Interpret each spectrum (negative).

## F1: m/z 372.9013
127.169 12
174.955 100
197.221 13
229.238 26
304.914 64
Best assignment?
Reads as inorganic or metal-containing ion. A better scan would help confirm this. Confidence 0.78. It comes off at 1320 s. CE 25.

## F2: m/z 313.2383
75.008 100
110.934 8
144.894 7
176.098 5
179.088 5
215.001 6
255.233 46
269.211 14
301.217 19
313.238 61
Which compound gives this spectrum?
Ion C18H33O4-, likely [M-H]- of C18H34O4; structure open. It comes off at 1320 s. CE 25.

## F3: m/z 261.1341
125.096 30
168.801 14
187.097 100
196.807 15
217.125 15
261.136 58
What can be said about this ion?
Ranked ion formulas (unconfirmed): C12H21O6- (37% of fragment height). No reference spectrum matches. It comes off at 1320 s. CE 25.

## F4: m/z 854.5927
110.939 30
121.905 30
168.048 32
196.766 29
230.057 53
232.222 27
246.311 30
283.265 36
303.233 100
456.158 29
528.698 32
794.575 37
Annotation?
Lipid PC 38:4 (C46H84NO8P, [M+HCOO]-); chains and positions are not fixed. It comes off at 1321 s. CE 25.

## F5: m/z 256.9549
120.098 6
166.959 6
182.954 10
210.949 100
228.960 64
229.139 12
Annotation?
Reads as inorganic or metal-containing ion. Confidence 0.80. It comes off at 1321 s. CE 25.

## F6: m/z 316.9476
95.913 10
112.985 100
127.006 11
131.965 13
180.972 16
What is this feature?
Reads as inorganic or metal-containing ion. Confidence 0.65. It comes off at 1321 s. CE 25.

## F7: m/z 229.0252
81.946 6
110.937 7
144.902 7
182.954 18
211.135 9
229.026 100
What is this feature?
Reads as inorganic or metal-containing ion. Confidence 0.65. The spectrum may be mixed. It comes off at 1321 s. CE 25.

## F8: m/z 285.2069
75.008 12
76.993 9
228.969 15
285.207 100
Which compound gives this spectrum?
Tentative composition C16H29O4-. It comes off at 1322 s. CE 25.

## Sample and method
Organism: Mus musculus
Acquired on: Thermo Q Exactive Plus Orbitrap
Sample metadata: method: negative mode, reversed phase C18; treatment: 24 h fasting, no NAC; material: liver; genotype: wild type; chromatography: Reversed phase; ACQUITY UPLC CSH C18 (100 x 2.1mm,1.7um)
Study: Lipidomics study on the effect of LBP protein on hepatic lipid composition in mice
